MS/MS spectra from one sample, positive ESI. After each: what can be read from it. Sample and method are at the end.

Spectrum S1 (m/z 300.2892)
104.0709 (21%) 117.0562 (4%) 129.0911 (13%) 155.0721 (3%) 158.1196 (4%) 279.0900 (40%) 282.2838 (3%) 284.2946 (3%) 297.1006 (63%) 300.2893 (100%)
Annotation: Assigned ions: 129.0911 C7H13O2+, 104.0709 C4H10NO2+. Ion formula probably C18H38NO2+. RT 345 s.

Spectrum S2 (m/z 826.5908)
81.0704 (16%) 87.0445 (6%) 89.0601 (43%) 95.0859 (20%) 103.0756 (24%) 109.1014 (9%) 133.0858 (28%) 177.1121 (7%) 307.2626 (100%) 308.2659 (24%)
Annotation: Fragments: 307.2626 C20H35O2+, 133.0858 C6H13O3+, 103.0756 C5H11O2+, 89.0601 C4H9O2+. Likely formula C42H80O14 ([M+NH4]+, ion C42H84NO14+). (p = 0.77). RT 456 s.
Structure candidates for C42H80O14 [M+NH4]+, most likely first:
  CCCCCC=CCC=CCCCCCCCC(=O)OCCOCCOCCOCCOCCOCCOCCOCCOCCOCCOCCOCCO (in silico), p=18%
  other, p=82%

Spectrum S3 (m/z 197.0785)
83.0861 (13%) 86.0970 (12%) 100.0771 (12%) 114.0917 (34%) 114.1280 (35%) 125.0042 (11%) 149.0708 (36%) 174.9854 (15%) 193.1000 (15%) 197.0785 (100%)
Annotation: Small ions: 83.0861 C6H11+. RT 122 s.

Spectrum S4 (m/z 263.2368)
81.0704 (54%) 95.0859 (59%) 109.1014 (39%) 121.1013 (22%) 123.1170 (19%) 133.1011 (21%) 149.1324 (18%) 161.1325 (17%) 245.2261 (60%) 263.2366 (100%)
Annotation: Mass differences fit H2O to 245.2261. Peaks explained: 245.2261 C18H29+, 95.0859 C7H11+. Likely formula C18H32O2 ([M+H-H2O]+, ion C18H31O+). Likely class: Fatty Acyls. (p = 0.82). RT 474 s.

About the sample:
Source: Homo sapiens
MS platform: Q Exactive
Preparation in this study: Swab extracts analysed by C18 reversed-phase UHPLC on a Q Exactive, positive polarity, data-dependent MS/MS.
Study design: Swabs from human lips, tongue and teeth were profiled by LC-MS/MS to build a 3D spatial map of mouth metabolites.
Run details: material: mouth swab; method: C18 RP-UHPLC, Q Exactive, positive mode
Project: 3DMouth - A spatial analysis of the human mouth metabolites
Tags: Human, Swab, Mouth, Teeth
